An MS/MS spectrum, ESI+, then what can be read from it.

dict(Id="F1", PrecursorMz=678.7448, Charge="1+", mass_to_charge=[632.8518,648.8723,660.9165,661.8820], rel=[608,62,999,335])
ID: Likely inorganic or metal-containing ion. Eluted at 73.9 min.

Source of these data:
Sample origin: Homo sapiens
Acquired on: LTQ Orbitrap Velos
Material: primary human airway epithelial cells
Method: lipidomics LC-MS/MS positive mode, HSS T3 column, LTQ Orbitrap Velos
Time: 0 h
Treatment: mock infection
Title: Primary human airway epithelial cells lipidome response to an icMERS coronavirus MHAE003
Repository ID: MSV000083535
